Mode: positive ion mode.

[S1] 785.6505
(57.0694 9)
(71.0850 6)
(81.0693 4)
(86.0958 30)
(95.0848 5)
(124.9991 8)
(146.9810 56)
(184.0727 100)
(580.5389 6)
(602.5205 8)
Probably SM 40:2;O2, C45H89N2O6P, as [M+H]+. This scan alone may not settle the call. RT 1039 s.
Peak assignments: 57.0694 C4H9+ | 71.0850 C5H11+ | 86.0958 C5H12N+ | 95.0848 C7H11+ | 124.9991 C2H6O4P+ | 184.0727 C5H15NO4P+

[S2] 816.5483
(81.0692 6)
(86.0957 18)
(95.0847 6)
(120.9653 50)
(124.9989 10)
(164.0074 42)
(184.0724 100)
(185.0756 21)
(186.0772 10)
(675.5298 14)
Best ion formula, uncertain: C45H80NNaO8P+. Likely class: Glycerophospholipids. RT 976 s.
Peak assignments: 81.0692 C6H9+ | 86.0957 C5H12N+ | 95.0847 C7H11+ | 164.0074 C2H8NNaO4P+

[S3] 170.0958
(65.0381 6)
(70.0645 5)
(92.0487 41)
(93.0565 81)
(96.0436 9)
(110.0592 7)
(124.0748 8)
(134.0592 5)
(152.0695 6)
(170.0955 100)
The ion is C12H12N+. This scan alone may not settle the call. RT 993 s.
Peak assignments: 65.0381 C5H5+ | 70.0645 C4H8N+ | 92.0487 C6H6N+ (loss of C6H6) | 93.0565 C6H7N+• | 170.0955 C12H12N+ (precursor)

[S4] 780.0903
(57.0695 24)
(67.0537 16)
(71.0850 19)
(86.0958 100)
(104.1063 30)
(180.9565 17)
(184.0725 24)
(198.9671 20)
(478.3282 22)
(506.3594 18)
Fragments with one fitting formula: 104.1063 C5H14NO+, 86.0958 C5H12N+, 71.0850 C5H11+, 67.0537 C5H7+, 57.0695 C4H9+. Commonly read as 104.1063 (choline), though other structures fit. RT 1041 s.

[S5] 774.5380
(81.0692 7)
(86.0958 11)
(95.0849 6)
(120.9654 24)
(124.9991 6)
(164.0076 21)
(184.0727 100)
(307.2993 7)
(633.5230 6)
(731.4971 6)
Best ion formula, uncertain: C43H78NNaO7P+. Likely class: Glycerophospholipids. This ion alone may not settle the call. RT 1027 s.
Peak assignments: 81.0692 C6H9+ | 86.0958 C5H12N+ | 95.0849 C7H11+ | 164.0076 C2H8NNaO4P+

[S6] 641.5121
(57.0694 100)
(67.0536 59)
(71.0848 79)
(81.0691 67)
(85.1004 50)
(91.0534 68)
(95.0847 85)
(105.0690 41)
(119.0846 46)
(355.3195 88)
Best ion formula, uncertain: C41H69O5+. This ion alone may not settle the call. RT 1038 s.
Peak assignments: 57.0694 C4H9+ | 67.0536 C5H7+ | 71.0848 C5H11+ | 81.0691 C6H9+ | 85.1004 C6H13+ | 91.0534 C7H7+ | 95.0847 C7H11+ | 105.0690 C8H9+ | 119.0846 C9H11+

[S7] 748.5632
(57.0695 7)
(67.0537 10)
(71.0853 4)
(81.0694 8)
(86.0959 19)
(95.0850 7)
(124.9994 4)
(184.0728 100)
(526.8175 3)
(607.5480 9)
Fragments with one fitting formula: 95.0850 C7H11+, 86.0959 C5H12N+, 81.0694 C6H9+, 67.0537 C5H7+, 57.0695 C4H9+. RT 965 s.

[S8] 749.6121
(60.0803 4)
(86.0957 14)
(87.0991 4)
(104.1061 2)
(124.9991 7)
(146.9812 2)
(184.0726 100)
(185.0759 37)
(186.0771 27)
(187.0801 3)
Fragments with one fitting formula: 86.0957 C5H12N+. Tentative formulas, best first: C41H86N2O7P+ (score 0.10, explains 85%). RT 1004 s.

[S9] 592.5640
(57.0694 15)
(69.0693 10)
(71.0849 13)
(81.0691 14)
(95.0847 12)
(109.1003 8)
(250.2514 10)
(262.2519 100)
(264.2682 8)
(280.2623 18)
A weak lead: Cer 38:2;O2, C38H73NO3, [M+H]+. RT 1003 s.
Peak assignments: 57.0694 C4H9+ | 69.0693 C5H9+ | 71.0849 C5H11+ | 81.0691 C6H9+ | 95.0847 C7H11+ | 109.1003 C8H13+ | 250.2514 C17H32N+ | 262.2519 C18H32N+ | 280.2623 C18H34NO+

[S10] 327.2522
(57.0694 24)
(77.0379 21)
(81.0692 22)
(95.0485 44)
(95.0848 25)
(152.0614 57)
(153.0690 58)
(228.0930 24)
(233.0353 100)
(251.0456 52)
Best ion formula, uncertain: C19H35O4+. May be an in-source fragment. RT 960 s.

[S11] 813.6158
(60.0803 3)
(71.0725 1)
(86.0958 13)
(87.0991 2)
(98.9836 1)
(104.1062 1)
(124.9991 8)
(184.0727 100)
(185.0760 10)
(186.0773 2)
Lipid PC 38:3 (C46H86NO8P, [M+H]+); chains and positions are not fixed. The selected precursor is its M+1 isotope peak. RT 965 s.

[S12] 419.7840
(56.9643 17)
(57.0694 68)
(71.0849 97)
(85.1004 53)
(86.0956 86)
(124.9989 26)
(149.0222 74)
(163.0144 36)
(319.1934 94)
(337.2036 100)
Fragments with one fitting formula: 86.0956 C5H12N+, 85.1004 C6H13+, 71.0849 C5H11+, 57.0694 C4H9+. RT 1044 s.

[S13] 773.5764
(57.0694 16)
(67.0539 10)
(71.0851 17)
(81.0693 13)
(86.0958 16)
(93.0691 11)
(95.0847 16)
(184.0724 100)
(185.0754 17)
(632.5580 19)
Best ion formula, uncertain: C42H82N2O8P+. Likely class: Glycerophospholipids. This ion alone may not settle the call. RT 1019 s.
Peak assignments: 57.0694 C4H9+ | 67.0539 C5H7+ | 71.0851 C5H11+ | 81.0693 C6H9+ | 86.0958 C5H12N+ | 93.0691 C7H9+ | 95.0847 C7H11+ | 184.0724 C5H15NO4P+ | 632.5580 C40H74NO4+

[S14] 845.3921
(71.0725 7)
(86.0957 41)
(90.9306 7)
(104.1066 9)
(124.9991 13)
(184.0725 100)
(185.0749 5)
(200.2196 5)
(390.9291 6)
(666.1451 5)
Fragments with one fitting formula: 104.1066 C5H14NO+, 86.0957 C5H12N+. RT 1014 s.

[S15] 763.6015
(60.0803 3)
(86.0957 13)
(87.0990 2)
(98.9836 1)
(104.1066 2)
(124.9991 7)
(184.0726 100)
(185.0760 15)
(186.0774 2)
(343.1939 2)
Probably PC 34:0, C42H84NO8P, as [M+H]+. The selected precursor is its M+1 isotope peak. RT 1006 s.

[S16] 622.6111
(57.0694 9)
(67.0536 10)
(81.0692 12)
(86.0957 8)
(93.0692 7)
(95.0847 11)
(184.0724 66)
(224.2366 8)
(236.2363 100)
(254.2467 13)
Fragments with one fitting formula: 95.0847 C7H11+, 93.0692 C7H9+, 86.0957 C5H12N+, 81.0692 C6H9+, 67.0536 C5H7+, 57.0694 C4H9+. RT 972 s.

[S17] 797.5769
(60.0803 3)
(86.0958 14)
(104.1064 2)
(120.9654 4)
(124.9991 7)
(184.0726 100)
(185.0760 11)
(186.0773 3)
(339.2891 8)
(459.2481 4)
A weak lead: PC 34:3, C42H78NO8P, [M+CH3CN+H]+. This ion alone may not settle the call. RT 1026 s.
Peak assignments: 86.0958 C5H12N+ | 124.9991 C2H6O4P+ | 184.0726 C5H15NO4P+ | 459.2481 C23H40O7P+

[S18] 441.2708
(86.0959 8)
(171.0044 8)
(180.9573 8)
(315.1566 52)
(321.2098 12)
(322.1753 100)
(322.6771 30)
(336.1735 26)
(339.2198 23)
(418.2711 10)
Fragments with one fitting formula: 86.0959 C5H12N+. RT 1042 s.

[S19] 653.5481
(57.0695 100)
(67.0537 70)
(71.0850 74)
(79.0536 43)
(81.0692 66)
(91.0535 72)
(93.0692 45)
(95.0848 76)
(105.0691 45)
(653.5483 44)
C43H73O4+; most likely C43H74O5 as [M+H-H2O]+. No structure assigned. Likely class: Glycerolipids. RT 1036 s.
Peak assignments: 57.0695 C4H9+ | 67.0537 C5H7+ | 71.0850 C5H11+ | 79.0536 C6H7+ | 81.0692 C6H9+ | 91.0535 C7H7+ | 93.0692 C7H9+ | 95.0848 C7H11+ | 105.0691 C8H9+ | 653.5483 C43H73O4+ (precursor)

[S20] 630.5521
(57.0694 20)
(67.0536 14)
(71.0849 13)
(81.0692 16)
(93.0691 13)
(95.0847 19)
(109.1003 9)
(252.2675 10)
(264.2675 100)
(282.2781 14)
Best ion formula, uncertain: C41H73O4+. The selected precursor is its M+1 isotope peak. RT 1040 s.

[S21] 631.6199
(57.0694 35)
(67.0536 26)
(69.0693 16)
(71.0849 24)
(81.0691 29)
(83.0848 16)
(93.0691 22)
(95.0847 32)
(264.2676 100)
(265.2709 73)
A weak lead: Cer 42:2;O2, C42H81NO3, [M+H-H2O]+. The selected precursor is its M+1 isotope peak. RT 1029 s.

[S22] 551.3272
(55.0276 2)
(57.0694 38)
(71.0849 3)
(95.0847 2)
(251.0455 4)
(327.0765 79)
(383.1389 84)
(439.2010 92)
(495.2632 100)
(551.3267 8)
[M+H]+ of C34H47O4P; a weak lead is bis(2,4-ditert-butylphenyl) phenyl phosphate, CC(C)(C)c1ccc(OP(=O)(Oc2ccccc2)Oc2ccc(C(C)(C)C)cc2C(C)(C)C)c(C(C)(C)C)c1 or something close to it. Likely class: Organic phosphoric acids and derivatives. RT 966 s.
Peak assignments: 57.0694 C4H9+ | 327.0765 C18H16O4P+ | 383.1389 C22H24O4P+ | 439.2010 C26H32O4P+ | 495.2632 C30H40O4P+ (loss of C4H8) | 551.3267 C34H48O4P+ (precursor)
Ranked candidates for C34H47O4P [M+H]+: bis(2,4-ditert-butylphenyl) phenyl phosphate, CC(C)(C)c1ccc(OP(=O)(Oc2ccccc2)Oc2ccc(C(C)(C)C)cc2C(C)(C)C)c(C(C)(C)C)c1, p=39% | other, p=61%

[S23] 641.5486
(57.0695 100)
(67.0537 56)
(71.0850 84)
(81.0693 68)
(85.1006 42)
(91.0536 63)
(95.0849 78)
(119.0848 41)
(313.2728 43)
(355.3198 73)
Best ion formula, uncertain: C42H73O4+. RT 1040 s.
Peak assignments: 57.0695 C4H9+ | 67.0537 C5H7+ | 71.0850 C5H11+ | 81.0693 C6H9+ | 85.1006 C6H13+ | 91.0536 C7H7+ | 95.0849 C7H11+ | 119.0848 C9H11+

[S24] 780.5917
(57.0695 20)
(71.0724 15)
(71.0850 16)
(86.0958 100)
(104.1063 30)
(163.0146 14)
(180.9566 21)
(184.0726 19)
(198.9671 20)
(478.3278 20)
Fragments with one fitting formula: 104.1063 C5H14NO+, 86.0958 C5H12N+, 71.0850 C5H11+, 57.0695 C4H9+. Commonly read as 104.1063 (choline), though other structures fit. RT 1040 s.

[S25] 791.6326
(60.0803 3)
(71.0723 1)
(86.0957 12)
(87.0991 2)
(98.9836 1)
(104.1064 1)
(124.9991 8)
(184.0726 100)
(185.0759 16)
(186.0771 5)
The ion is C44H89NO8P+. Likely class: Glycerophospholipids. The selected precursor is its M+1 isotope peak. RT 999 s.

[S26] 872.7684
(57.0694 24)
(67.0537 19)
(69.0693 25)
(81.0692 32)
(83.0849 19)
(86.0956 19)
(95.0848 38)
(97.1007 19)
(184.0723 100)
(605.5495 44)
Fragments with one fitting formula: 97.1007 C7H13+, 95.0848 C7H11+, 86.0956 C5H12N+, 83.0849 C6H11+, 81.0692 C6H9+, 69.0693 C5H9+, 67.0537 C5H7+, 57.0694 C4H9+. RT 993 s.

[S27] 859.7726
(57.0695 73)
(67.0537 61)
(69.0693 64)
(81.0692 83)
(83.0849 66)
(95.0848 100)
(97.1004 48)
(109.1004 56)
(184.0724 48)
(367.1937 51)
Fragments with one fitting formula: 109.1004 C8H13+, 97.1004 C7H13+, 95.0848 C7H11+, 83.0849 C6H11+, 81.0692 C6H9+, 69.0693 C5H9+, 67.0537 C5H7+, 57.0695 C4H9+. RT 1044 s.

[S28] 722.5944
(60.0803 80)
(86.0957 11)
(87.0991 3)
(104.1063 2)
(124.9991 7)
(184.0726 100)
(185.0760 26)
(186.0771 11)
The ion is C40H83NO7P+. Likely class: Glycerophospholipids. The selected precursor is its M+2 isotope peak. RT 971 s.

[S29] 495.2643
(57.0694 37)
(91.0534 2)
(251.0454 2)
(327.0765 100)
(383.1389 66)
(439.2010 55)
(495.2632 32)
C30H40O4P+; most likely C30H39O4P as [M+H]+. No structure assigned. RT 969 s.
Peak assignments: 57.0694 C4H9+ | 327.0765 C18H16O4P+ | 383.1389 C22H24O4P+ | 439.2010 C26H32O4P+ (loss of C4H8) | 495.2632 C30H40O4P+ (precursor)
Ranked candidates for C30H39O4P [M+H]+: tris(4-tert-butylphenyl) phosphate, CC(C)(C)c1ccc(OP(=O)(Oc2ccc(C(C)(C)C)cc2)Oc2ccc(C(C)(C)C)cc2)cc1, p=12% | Tris(tert-butylphenyl) phosphate, CC(C)(C)c1ccccc1OP(=O)(Oc1ccccc1C(C)(C)C)Oc1ccccc1C(C)(C)C, p=8% | other, p=80%

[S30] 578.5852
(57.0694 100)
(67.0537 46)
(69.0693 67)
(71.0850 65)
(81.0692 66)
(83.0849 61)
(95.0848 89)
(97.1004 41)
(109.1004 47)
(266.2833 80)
Fragments with one fitting formula: 109.1004 C8H13+, 97.1004 C7H13+, 95.0848 C7H11+, 83.0849 C6H11+, 81.0692 C6H9+, 71.0850 C5H11+, 69.0693 C5H9+, 67.0537 C5H7+, 57.0694 C4H9+. RT 986 s.

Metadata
MS platform: Orbitrap Fusion Lumos
Sample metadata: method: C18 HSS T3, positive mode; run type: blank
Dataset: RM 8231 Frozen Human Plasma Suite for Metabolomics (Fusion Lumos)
